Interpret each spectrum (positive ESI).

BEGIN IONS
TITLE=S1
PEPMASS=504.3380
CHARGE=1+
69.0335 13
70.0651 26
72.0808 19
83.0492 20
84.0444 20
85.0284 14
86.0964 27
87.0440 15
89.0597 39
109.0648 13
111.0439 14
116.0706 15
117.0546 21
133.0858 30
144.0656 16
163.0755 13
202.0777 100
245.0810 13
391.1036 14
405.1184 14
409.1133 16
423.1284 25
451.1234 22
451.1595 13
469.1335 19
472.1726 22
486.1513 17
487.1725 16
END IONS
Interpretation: Best ion formula, uncertain: C22H50NO11+. This spectrum alone may not be enough to confirm it. Estimated probability 0.65. RT 3.7 min.
Assigned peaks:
- m/z 69.0335 C4H5O+
- m/z 83.0492 C5H7O+
- m/z 85.0284 C4H5O2+
- m/z 87.0440 C4H7O2+
- m/z 89.0597 C4H9O2+
- m/z 109.0648 C7H9O+
- m/z 111.0439 C6H7O2+
- m/z 117.0546 C5H9O3+
- m/z 133.0858 C6H13O3+
- m/z 163.0755 C10H11O2+

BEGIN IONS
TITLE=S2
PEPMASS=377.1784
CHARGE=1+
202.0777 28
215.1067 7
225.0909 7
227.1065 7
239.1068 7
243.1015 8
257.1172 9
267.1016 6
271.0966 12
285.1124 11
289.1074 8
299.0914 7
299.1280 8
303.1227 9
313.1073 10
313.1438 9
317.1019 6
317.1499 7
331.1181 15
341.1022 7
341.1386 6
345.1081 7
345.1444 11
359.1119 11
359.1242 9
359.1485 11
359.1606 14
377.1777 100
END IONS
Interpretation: The ion is C15H30NaO9+. This ion alone may not settle the call. RT 3.8 min.

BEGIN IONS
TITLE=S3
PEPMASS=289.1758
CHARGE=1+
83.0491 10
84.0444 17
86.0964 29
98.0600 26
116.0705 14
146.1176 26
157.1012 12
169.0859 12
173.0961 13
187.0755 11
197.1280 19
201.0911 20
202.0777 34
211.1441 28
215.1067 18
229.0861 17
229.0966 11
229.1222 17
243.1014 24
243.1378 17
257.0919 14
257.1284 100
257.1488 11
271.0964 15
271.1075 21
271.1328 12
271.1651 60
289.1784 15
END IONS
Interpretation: C13H25N2O5+; most likely C13H24N2O5 as [M+H]+. No structure assigned. RT 4.0 min.

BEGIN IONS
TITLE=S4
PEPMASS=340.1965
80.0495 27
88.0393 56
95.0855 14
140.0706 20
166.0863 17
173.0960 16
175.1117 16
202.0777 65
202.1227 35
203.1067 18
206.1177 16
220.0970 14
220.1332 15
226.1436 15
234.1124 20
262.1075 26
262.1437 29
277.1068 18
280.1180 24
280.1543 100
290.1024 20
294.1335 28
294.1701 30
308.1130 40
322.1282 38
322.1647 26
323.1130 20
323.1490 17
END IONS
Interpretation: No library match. Formula: undetermined. Low-mass fragments fit 140.0706 C7H10NO2+, 95.0855 C7H11+, 88.0393 C3H6NO2+, 80.0495 C5H6N+. RT 4.2 min.

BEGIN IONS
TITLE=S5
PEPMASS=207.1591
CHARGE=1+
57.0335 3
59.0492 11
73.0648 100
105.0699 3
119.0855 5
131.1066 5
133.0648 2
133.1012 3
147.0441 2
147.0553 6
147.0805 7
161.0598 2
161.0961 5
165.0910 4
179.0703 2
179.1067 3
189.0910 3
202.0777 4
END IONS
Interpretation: C10H23O4+; most likely C10H22O4 as [M+H]+. No structure assigned. This scan alone may not settle the call. Estimated probability 0.92. RT 4.3 min.
Assigned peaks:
- m/z 59.0492 C3H7O+
- m/z 73.0648 C4H9O+
- m/z 119.0855 C9H11+ (CH12O4 lost)
- m/z 131.1066 C7H15O2+ (C3H8O2 lost)

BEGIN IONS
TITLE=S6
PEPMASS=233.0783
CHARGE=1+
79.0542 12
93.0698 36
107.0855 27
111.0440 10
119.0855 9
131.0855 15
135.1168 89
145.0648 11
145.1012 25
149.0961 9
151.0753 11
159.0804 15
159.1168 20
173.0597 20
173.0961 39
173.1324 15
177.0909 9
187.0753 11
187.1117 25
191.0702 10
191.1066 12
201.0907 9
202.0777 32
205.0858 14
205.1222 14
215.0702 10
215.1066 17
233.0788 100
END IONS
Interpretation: Best ion formula, uncertain: C11H14NaO4+. RT 5.4 min.

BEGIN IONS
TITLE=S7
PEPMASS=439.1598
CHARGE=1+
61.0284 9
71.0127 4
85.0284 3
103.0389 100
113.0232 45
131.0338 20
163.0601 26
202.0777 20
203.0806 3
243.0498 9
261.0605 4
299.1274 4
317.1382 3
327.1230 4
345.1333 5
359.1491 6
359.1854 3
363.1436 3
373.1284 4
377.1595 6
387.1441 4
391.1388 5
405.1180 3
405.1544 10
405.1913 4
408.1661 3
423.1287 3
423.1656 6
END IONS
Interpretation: Best ion formula, uncertain: C21H27O10+. Estimated probability 0.82. RT 5.5 min.
Assigned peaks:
- m/z 61.0284 C2H5O2+
- m/z 71.0127 C3H3O2+
- m/z 103.0389 C4H7O3+
- m/z 113.0232 C5H5O3+
- m/z 131.0338 C5H7O4+
- m/z 163.0601 C6H11O5+
- m/z 243.0498 C10H11O7+
- m/z 299.1274 C18H19O4+
- m/z 345.1333 C19H21O6+ (C2H6O4 lost)
- m/z 359.1491 C20H23O6+ (CH4O4 lost)
- m/z 377.1595 C20H25O7+ (CH2O3 lost)
- m/z 391.1388 C20H23O8+ (CH4O2 lost)

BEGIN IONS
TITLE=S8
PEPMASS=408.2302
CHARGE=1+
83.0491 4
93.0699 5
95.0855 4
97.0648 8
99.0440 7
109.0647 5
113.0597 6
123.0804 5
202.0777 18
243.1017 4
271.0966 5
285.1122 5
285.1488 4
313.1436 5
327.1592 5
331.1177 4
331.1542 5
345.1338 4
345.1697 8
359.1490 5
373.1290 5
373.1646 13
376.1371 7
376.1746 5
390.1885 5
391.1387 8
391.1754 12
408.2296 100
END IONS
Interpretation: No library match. Formula: undetermined. Low-mass fragments fit 113.0597 C6H9O2+, 109.0647 C7H9O+, 99.0440 C5H7O2+, 97.0648 C6H9O+, 95.0855 C7H11+, 93.0699 C7H9+, 83.0491 C5H7O+. RT 6.0 min.

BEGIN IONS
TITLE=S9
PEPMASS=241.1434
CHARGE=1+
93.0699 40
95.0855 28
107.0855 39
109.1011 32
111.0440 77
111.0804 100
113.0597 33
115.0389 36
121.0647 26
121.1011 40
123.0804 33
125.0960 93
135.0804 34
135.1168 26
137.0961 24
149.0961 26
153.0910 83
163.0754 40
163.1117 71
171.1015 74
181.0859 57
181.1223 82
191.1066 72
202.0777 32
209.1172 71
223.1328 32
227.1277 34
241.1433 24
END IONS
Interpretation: The ion is C13H21O4+. This scan alone may not settle the call. Estimated probability 0.97. RT 6.7 min.
Candidates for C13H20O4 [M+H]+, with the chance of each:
- methyl 7-(3-hydroxy-5-oxocyclopenten-1-yl)heptanoate, COC(=O)CCCCCCC1=CC(O)CC1=O (0.08)
- methyl 7-(2,5-dioxocyclopentyl)heptanoate, COC(=O)CCCCCCC1C(=O)CCC1=O (0.08)
- methyl 7-(2-methyl-5-oxo-2H-furan-4-yl)heptanoate, COC(=O)CCCCCCC1=CC(C)OC1=O (0.03)
- methyl 7-(4-hydroxy-5-oxocyclopenten-1-yl)heptanoate, COC(=O)CCCCCCC1=CCC(O)C1=O (0.03)
- none of these (0.78)
Assigned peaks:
- m/z 93.0699 C7H9+
- m/z 95.0855 C7H11+
- m/z 107.0855 C8H11+
- m/z 109.1011 C8H13+
- m/z 111.0440 C6H7O2+
- m/z 111.0804 C7H11O+
- m/z 113.0597 C6H9O2+
- m/z 115.0389 C5H7O3+
- m/z 121.0647 C8H9O+
- m/z 125.0960 C8H13O+
- m/z 135.0804 C9H11O+
- m/z 135.1168 C10H15+
- m/z 137.0961 C9H13O+
- m/z 149.0961 C10H13O+ (C3H8O3 lost)
- m/z 153.0910 C9H13O2+ (C4H8O2 lost)
- m/z 163.0754 C10H11O2+ (C3H10O2 lost)
- m/z 163.1117 C11H15O+ (C2H6O3 lost)
- m/z 171.1015 C9H15O3+ (C4H6O lost)
- m/z 181.0859 C10H13O3+ (C3H8O lost)
- m/z 181.1223 C11H17O2+ (C2H4O2 lost)
- m/z 191.1066 C12H15O2+ (CH6O2 lost)
- m/z 209.1172 C12H17O3+ (CH4O lost)
- m/z 223.1328 C13H19O3+ (H2O lost)
- m/z 227.1277 C12H19O4+ (CH2 lost)
- m/z 241.1433 precursor

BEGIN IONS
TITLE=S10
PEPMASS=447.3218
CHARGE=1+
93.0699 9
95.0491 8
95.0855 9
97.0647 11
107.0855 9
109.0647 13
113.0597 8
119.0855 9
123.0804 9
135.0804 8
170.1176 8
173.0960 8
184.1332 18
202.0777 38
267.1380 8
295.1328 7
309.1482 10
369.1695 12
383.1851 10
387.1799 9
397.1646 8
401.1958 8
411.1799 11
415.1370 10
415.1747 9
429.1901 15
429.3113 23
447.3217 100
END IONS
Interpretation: Best ion formula, uncertain: C26H43N2O4+. Estimated probability 0.73. RT 6.9 min.
Assigned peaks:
- m/z 93.0699 C7H9+
- m/z 95.0491 C6H7O+
- m/z 95.0855 C7H11+
- m/z 97.0647 C6H9O+
- m/z 107.0855 C8H11+
- m/z 109.0647 C7H9O+
- m/z 113.0597 C6H9O2+
- m/z 119.0855 C9H11+
- m/z 135.0804 C9H11O+
- m/z 170.1176 C9H16NO2+
- m/z 173.0960 C12H13O+
- m/z 184.1332 C10H18NO2+
- m/z 429.3113 C26H41N2O3+ (H2O lost)
- m/z 447.3217 precursor

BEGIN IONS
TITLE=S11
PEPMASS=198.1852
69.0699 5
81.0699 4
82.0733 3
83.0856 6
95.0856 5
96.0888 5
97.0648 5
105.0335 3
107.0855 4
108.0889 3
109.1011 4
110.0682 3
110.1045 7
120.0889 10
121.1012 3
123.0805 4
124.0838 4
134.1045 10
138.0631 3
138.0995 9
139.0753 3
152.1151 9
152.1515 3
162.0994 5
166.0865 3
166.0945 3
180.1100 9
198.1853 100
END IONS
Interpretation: The ion is C12H24NO+. This scan alone may not settle the call. RT 7.6 min.

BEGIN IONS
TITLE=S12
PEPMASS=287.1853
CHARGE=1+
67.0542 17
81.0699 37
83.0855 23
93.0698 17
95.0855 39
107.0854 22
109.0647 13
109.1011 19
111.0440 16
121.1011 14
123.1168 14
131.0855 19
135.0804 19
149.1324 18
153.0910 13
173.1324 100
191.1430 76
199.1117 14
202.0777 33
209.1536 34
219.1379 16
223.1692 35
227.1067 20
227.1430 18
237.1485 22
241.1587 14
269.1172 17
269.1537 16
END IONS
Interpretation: C15H27O5+; most likely C15H26O5 as [M+H]+. No structure assigned. Estimated probability 0.84. RT 7.7 min.
Assigned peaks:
- m/z 67.0542 C5H7+
- m/z 81.0699 C6H9+
- m/z 83.0855 C6H11+
- m/z 93.0698 C7H9+
- m/z 95.0855 C7H11+
- m/z 107.0854 C8H11+
- m/z 109.0647 C7H9O+
- m/z 109.1011 C8H13+
- m/z 111.0440 C6H7O2+
- m/z 123.1168 C9H15+
- m/z 131.0855 C10H11+
- m/z 135.0804 C9H11O+
- m/z 149.1324 C11H17+
- m/z 153.0910 C9H13O2+
- m/z 173.1324 C13H17+
- m/z 191.1430 C13H19O+ (C2H8O4 lost)
- m/z 199.1117 C14H15O+ (CH12O4 lost)
- m/z 209.1536 C13H21O2+ (C2H6O3 lost)
- m/z 219.1379 C14H19O2+ (CH8O3 lost)
- m/z 223.1692 C14H23O2+ (CH2O2 + H2O lost)
- m/z 237.1485 C14H21O3+ (CH6O2 lost)

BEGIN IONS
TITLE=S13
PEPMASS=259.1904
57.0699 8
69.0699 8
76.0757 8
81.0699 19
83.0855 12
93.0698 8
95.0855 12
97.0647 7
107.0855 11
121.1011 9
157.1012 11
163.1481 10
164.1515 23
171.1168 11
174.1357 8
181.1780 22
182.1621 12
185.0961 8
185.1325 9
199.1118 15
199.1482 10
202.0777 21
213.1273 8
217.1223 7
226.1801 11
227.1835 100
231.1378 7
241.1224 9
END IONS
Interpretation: Best ion formula, uncertain: C14H27O4+. RT 8.5 min.

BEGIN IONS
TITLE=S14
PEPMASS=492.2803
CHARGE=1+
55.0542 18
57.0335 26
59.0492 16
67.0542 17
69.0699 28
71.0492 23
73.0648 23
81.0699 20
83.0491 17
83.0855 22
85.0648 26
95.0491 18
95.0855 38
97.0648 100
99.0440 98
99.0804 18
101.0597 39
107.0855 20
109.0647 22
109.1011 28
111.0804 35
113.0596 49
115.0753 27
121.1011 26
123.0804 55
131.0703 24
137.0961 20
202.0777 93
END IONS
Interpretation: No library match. Formula: undetermined. Low-mass fragments fit 137.0961 C9H13O+, 131.0703 C6H11O3+, 115.0753 C6H11O2+, 113.0596 C6H9O2+, 111.0804 C7H11O+, 109.1011 C8H13+, 109.0647 C7H9O+, 107.0855 C8H11+, 101.0597 C5H9O2+, 99.0804 C6H11O+, 99.0440 C5H7O2+, 97.0648 C6H9O+, 95.0855 C7H11+, 95.0491 C6H7O+, 85.0648 C5H9O+, 83.0855 C6H11+, 83.0491 C5H7O+, 81.0699 C6H9+, 73.0648 C4H9O+, 71.0492 C4H7O+, 69.0699 C5H9+, 67.0542 C5H7+, 59.0492 C3H7O+, 57.0335 C3H5O+, 55.0542 C4H7+. RT 9.9 min.

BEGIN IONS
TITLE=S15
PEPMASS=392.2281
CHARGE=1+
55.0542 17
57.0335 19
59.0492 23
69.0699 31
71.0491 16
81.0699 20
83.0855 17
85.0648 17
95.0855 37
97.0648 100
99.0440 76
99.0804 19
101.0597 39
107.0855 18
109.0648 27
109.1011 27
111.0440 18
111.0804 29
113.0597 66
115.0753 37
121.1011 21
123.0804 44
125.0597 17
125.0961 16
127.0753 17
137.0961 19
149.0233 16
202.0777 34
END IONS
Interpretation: Best ion formula, uncertain: C18H34NO8+. Estimated probability 0.64. RT 10.2 min.
Assigned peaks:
- m/z 55.0542 C4H7+
- m/z 57.0335 C3H5O+
- m/z 59.0492 C3H7O+
- m/z 69.0699 C5H9+
- m/z 71.0491 C4H7O+
- m/z 81.0699 C6H9+
- m/z 83.0855 C6H11+
- m/z 85.0648 C5H9O+
- m/z 95.0855 C7H11+
- m/z 97.0648 C6H9O+
- m/z 99.0440 C5H7O2+
- m/z 99.0804 C6H11O+
- m/z 101.0597 C5H9O2+
- m/z 107.0855 C8H11+
- m/z 109.0648 C7H9O+
- m/z 109.1011 C8H13+
- m/z 111.0440 C6H7O2+
- m/z 111.0804 C7H11O+
- m/z 113.0597 C6H9O2+
- m/z 115.0753 C6H11O2+
- m/z 125.0597 C7H9O2+
- m/z 125.0961 C8H13O+
- m/z 127.0753 C7H11O2+
- m/z 137.0961 C9H13O+
- m/z 149.0233 C8H5O3+

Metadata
Source given for the study: environmental samples
Sample metadata: extract: PPL solid-phase extraction; method: laboratory 19; material: marine dissolved organic matter, PPL extract
Study: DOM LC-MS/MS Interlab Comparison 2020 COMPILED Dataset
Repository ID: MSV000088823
